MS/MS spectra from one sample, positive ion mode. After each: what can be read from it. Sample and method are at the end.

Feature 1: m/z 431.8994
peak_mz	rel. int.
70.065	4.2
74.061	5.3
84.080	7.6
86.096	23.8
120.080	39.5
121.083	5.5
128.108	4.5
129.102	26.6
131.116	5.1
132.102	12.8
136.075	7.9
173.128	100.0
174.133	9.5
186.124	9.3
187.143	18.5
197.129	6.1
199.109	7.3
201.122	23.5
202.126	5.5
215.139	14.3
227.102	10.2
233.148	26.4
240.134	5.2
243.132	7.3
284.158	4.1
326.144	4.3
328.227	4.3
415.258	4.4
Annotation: Low-mass fragments fit 132.102 C6H14NO2+, 86.096 C5H12N+, 84.080 C5H10N+, 74.061 C3H8NO+. Commonly read as 86.096 (leucine or isoleucine immonium), though other structures fit. RT 3.7 min.

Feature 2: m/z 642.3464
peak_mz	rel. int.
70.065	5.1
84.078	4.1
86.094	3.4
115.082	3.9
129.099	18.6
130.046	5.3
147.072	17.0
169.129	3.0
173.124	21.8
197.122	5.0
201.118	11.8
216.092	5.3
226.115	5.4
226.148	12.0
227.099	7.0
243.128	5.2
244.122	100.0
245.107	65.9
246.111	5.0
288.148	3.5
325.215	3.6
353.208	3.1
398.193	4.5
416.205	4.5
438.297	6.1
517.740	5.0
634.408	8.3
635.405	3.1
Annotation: Ion formula probably C28H48N7O10+. The call may need more than this one scan. RT 3.8 min.

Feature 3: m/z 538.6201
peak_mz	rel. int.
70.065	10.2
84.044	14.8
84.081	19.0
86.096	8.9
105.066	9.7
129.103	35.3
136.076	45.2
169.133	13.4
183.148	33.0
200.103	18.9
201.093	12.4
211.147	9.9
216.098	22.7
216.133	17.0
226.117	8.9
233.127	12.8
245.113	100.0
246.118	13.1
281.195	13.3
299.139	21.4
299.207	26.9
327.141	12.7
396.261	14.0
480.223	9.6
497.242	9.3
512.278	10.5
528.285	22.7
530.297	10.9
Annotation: Low-mass fragments fit 129.103 C6H13N2O+, 86.096 C5H12N+, 84.081 C5H10N+, 84.044 C4H6NO+, 70.065 C4H8N+. Commonly read as 84.081 (lysine or pipecolate immonium), though other structures fit. RT 3.6 min.

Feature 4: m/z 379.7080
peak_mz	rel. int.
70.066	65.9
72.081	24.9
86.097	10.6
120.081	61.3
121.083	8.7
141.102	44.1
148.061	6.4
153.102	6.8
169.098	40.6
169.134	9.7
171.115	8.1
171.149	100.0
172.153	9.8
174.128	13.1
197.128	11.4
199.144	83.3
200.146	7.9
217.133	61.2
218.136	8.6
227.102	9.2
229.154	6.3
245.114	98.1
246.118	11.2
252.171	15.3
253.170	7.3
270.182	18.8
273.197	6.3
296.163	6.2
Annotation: Low-mass fragments fit 174.128 C12H16N+, 171.149 C9H19N2O+, 169.134 C9H17N2O+, 120.081 C8H10N+, 86.097 C5H12N+, 72.081 C4H10N+, 70.066 C4H8N+. Commonly read as 120.081 (phenylalanine immonium), 70.066 (proline immonium), though other structures fit. RT 3.9 min.

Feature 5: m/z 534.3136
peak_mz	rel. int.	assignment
86.096	13.3	C5H12N+
120.066	3.7
152.105	3.5
169.133	7.2	C9H17N2O+
173.128	100.0	C8H17N2O2+
174.130	9.5
187.144	72.9	C9H19N2O2+
188.149	7.4
197.129	8.2	C10H17N2O2+
201.123	60.8	C9H17N2O3+
202.124	5.7
215.139	38.8	C10H19N2O3+
216.138	4.7	C14H18NO+
233.150	12.7	C10H21N2O4+
256.164	6.4
257.150	3.9
258.147	5.3
284.160	53.7	C13H22N3O4+
285.162	9.1
302.171	43.9	C13H24N3O5+
303.175	7.9
316.187	11.1	C14H26N3O5+
334.202	3.5
369.251	12.0
397.243	9.1
435.252	7.0
516.309	5.1
532.311	26.5
Annotation: Ion formula probably C23H44N5O9+. (p = 0.70). RT 3.5 min.

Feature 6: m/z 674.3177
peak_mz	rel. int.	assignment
70.066	7.3	C4H8N+
101.072	5.3	C4H9N2O+
171.077	12.3	C7H11N2O3+
183.149	64.0	C10H19N2O+
184.153	10.0
200.103	42.2	C8H14N3O3+
201.087	41.7
211.144	35.5	C11H19N2O2+
212.150	5.9
218.113	62.4
219.080	27.4
219.115	8.0
228.170	11.2	C11H22N3O2+
242.151	7.6
247.075	30.9
331.199	7.1
339.202	54.9
340.205	11.9
344.128	41.2
345.132	7.6
411.225	13.3
428.250	100.0
429.253	24.2
454.230	5.4
457.212	12.0
585.268	6.5	C25H41N6O8S+ (loss of C3H7NO2)
672.380	18.7
674.321	5.4	precursor
Annotation: C28H48N7O10S+; most likely C28H47N7O10S as [M+H]+. No structure assigned. Class: Polypeptides. This scan alone may not settle the call. (p = 0.90). RT 3.5 min.

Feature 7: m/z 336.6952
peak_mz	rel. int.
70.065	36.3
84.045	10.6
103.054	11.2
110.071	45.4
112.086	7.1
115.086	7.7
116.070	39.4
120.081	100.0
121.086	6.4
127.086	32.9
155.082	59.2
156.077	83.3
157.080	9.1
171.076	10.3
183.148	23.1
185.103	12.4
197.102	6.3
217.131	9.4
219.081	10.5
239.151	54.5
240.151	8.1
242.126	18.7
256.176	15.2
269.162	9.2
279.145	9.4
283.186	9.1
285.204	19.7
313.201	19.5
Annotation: Low-mass fragments fit 120.081 C8H10N+, 116.070 C5H10NO2+, 115.086 C5H11N2O+, 112.086 C5H10N3+, 110.071 C5H8N3+, 103.054 C8H7+, 84.045 C4H6NO+, 70.065 C4H8N+. Commonly read as 120.081 (phenylalanine immonium), 110.071 (histidine immonium), 70.065 (proline immonium), though other structures fit. RT 3.5 min.

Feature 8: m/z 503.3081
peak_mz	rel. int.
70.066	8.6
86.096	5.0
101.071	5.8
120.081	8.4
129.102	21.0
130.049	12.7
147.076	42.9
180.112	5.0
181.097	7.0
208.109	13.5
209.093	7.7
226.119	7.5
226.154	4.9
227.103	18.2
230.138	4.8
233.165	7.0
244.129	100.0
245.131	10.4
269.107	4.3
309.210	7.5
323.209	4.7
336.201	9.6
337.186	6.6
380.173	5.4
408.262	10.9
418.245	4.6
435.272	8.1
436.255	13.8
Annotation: Low-mass fragments fit 147.076 C5H11N2O3+, 130.049 C5H8NO3+, 120.081 C8H10N+, 101.071 C4H9N2O+, 70.066 C4H8N+. RT 3.6 min.

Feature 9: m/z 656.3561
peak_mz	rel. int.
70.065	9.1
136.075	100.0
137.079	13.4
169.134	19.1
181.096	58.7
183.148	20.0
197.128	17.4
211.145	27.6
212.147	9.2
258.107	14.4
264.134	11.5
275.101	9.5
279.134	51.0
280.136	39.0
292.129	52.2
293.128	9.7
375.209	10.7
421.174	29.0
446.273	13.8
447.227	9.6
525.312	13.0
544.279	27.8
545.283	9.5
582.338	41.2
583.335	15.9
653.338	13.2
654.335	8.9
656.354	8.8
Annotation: Low-mass fragments fit 169.134 C9H17N2O+, 70.065 C4H8N+. RT 3.8 min.

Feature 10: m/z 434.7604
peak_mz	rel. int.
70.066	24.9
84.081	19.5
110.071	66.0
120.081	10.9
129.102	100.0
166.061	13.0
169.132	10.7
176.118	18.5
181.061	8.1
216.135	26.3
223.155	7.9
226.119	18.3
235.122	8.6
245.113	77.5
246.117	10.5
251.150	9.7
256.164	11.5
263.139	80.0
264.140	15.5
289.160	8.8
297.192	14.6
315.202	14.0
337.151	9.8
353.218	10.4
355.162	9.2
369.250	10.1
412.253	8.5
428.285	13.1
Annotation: Low-mass fragments fit 120.081 C8H10N+, 84.081 C5H10N+, 70.066 C4H8N+. Commonly read as 84.081 (lysine or pipecolate immonium), 70.066 (proline immonium), though other structures fit. RT 3.6 min.

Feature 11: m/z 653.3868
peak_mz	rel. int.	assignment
70.066	2.8
169.134	20.4	C9H17N2O+
170.137	2.1
185.165	8.1	C10H21N2O+
197.128	15.2	C10H17N2O2+
198.132	1.9
211.144	1.6
213.160	16.3	C11H21N2O2+
214.163	2.0
217.134	1.5
245.113	100.0
246.116	11.7
247.119	1.4
296.197	1.4
310.213	21.6	C16H28N3O3+
311.216	4.3
344.183	1.7
381.286	3.6
382.290	1.0
409.281	8.4
410.283	2.2
441.235	16.6	C20H33N4O7+
442.238	4.1
554.318	1.5
653.387	2.4	precursor
Annotation: Tentatively CC(C)CC(NC(=O)C(N)C(C)C)C(=O)N1CCCC1C(=O)NC(C(=O)N1CCCC1C(=O)NC(CCC(=O)O)C(=O)O)C(C)C or a related isomer (C31H52N6O9, [M+H]+). (p = 0.57). RT 3.7 min.
Candidates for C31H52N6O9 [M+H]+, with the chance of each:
CC(C)CC(NC(=O)C(N)C(C)C)C(=O)N1CCCC1C(=O)NC(C(=O)N1CCCC1C(=O)NC(CCC(=O)O)C(=O)O)C(C)C, p=0.57
none of these, p=0.43

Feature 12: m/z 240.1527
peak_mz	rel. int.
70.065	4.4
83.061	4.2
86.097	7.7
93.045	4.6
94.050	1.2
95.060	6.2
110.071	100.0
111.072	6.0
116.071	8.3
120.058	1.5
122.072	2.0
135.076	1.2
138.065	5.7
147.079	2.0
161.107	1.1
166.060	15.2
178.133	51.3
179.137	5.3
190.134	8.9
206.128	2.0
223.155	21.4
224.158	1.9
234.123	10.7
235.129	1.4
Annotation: Tentative formulas, best first: C12H22N3S+, score 0.34. Low-mass fragments fit 95.060 C5H7N2+, 86.097 C5H12N+. RT 3.5 min.

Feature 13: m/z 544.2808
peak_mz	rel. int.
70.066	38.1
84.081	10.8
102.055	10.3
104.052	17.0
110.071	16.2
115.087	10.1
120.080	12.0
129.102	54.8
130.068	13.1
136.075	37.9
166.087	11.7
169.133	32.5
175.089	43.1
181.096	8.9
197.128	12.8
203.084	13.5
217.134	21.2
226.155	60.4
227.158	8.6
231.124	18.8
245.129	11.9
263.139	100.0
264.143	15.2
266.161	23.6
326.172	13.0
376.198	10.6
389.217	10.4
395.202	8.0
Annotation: Low-mass fragments fit 129.102 C6H13N2O+, 120.080 C8H10N+, 115.087 C5H11N2O+, 110.071 C5H8N3+, 102.055 C4H8NO2+, 84.081 C5H10N+, 70.066 C4H8N+. Commonly read as 110.071 (histidine immonium), 70.066 (proline immonium), though other structures fit. RT 3.9 min.

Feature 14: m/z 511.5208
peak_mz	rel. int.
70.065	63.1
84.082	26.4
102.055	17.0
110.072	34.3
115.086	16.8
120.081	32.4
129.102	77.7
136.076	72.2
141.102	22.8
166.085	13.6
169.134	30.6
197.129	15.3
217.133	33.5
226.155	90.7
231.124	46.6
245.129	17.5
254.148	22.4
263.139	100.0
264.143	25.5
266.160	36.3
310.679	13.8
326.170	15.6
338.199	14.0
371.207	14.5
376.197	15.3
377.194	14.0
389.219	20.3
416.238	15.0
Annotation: Low-mass fragments fit 169.134 C9H17N2O+, 141.102 C7H13N2O+, 120.081 C8H10N+, 115.086 C5H11N2O+, 102.055 C4H8NO2+, 84.082 C5H10N+, 70.065 C4H8N+. Commonly read as 120.081 (phenylalanine immonium), 84.082 (lysine or pipecolate immonium), 70.065 (proline immonium), though other structures fit. RT 3.9 min.

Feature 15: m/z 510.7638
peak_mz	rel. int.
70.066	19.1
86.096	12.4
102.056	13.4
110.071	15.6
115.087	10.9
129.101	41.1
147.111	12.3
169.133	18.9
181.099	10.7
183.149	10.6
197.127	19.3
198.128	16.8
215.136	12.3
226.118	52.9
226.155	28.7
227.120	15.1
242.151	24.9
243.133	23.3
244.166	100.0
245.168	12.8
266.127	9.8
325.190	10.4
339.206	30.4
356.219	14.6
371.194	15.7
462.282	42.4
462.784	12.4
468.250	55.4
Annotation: Low-mass fragments fit 115.087 C5H11N2O+, 110.071 C5H8N3+, 86.096 C5H12N+, 70.066 C4H8N+. Commonly read as 110.071 (histidine immonium), 70.066 (proline immonium), though other structures fit. RT 3.9 min.

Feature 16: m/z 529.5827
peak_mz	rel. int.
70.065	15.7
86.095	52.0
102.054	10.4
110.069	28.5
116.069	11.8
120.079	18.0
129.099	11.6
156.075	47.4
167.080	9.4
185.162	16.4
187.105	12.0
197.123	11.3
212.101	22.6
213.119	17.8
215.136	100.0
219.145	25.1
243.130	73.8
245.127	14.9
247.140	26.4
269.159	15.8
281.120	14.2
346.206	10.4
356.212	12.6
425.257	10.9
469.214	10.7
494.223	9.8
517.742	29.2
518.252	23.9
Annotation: Low-mass fragments fit 70.065 C4H8N+. Commonly read as 70.065 (proline immonium), though other structures fit. RT 3.8 min.

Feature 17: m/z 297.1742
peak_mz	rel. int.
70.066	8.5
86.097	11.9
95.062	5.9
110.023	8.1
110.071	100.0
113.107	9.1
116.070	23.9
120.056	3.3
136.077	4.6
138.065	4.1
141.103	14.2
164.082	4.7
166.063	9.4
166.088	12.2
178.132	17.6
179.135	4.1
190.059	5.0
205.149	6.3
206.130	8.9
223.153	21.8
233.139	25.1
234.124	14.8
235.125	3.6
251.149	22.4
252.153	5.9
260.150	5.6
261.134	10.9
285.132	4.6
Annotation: Low-mass fragments fit 141.103 C7H13N2O+, 113.107 C6H13N2+, 110.071 C5H8N3+, 86.097 C5H12N+, 70.066 C4H8N+. Commonly read as 110.071 (histidine immonium), though other structures fit. RT 3.7 min.

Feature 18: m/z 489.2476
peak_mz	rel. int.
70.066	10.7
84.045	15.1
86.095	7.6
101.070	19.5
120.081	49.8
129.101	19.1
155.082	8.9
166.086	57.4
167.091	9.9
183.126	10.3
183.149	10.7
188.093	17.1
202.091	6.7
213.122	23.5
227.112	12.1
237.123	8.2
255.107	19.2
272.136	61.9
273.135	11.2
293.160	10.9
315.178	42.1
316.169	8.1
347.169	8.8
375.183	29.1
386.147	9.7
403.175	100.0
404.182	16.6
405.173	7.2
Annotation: Low-mass fragments fit 120.081 C8H10N+, 70.066 C4H8N+. Commonly read as 120.081 (phenylalanine immonium), though other structures fit. RT 3.9 min.

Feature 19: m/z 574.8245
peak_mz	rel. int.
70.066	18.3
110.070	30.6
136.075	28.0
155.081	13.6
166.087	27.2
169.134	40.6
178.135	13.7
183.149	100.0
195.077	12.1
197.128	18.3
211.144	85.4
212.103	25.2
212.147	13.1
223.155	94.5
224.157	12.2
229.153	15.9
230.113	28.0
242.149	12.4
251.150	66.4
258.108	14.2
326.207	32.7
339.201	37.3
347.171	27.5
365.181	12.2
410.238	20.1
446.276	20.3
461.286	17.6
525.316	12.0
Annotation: Low-mass fragments fit 169.134 C9H17N2O+, 110.070 C5H8N3+, 70.066 C4H8N+. Commonly read as 110.070 (histidine immonium), 70.066 (proline immonium), though other structures fit. RT 3.7 min.

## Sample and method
Source given for the study: food fermentation metagenome
Acquired on: maXis
Preparation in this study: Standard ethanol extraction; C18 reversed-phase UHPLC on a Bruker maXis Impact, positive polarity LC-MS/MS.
Study design: Untargeted metabolomics of a wide range of commercial cheeses from the Global FoodOmics project, extracted with ethanol. The design compares cheese types and styles, with blanks and standards as controls.
Run details: method: C18 RP-UHPLC, positive, maXis Impact; food category: Cheese_sheep_hard; material: pecorino cheese; extract: ethanol
Title: GFOP - Food - Plate7 cheese
Tags: Global FoodOmics Food cheese untargeted
